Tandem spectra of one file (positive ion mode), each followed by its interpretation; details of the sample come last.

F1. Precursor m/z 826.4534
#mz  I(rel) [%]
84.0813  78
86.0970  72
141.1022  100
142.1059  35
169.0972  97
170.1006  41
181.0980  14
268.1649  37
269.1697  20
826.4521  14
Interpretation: By mass alone: 169.0972 C8H13N2O2+, 141.1022 C7H13N2O+, 86.0970 C5H12N+, 84.0813 C5H10N+. Possible markers: 86.0970 (leucine or isoleucine immonium), 84.0813 (lysine or pipecolate immonium). Retention time: 541 s.

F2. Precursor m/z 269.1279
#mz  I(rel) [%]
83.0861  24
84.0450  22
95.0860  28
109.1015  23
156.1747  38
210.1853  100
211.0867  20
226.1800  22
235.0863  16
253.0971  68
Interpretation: By mass alone: 109.1015 C8H13+, 95.0860 C7H11+, 84.0450 C4H6NO+, 83.0861 C6H11+. Possible markers: 84.0450 (glutamate or glutamine fragment). Retention time: 548 s.

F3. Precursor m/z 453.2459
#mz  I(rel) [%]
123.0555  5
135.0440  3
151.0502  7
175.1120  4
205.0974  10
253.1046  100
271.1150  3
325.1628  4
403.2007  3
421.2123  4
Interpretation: Best ion formula, uncertain: C20H33N6O6+. A better scan would help confirm this. Estimated probability 0.68. Retention time: 551 s.
Peak assignments: 253.1046: C9H13N6O3+ | 205.0974: C11H13N2O2+ | 175.1120: C12H15O+ | 151.0502: C7H7N2O2+ | 123.0555: C6H7N2O+

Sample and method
Sample origin: Streptomyces scabies
Mass spectrometer: Q Exactive
Medium: YMS
Extract: methanol
Genotype: wild type
Study: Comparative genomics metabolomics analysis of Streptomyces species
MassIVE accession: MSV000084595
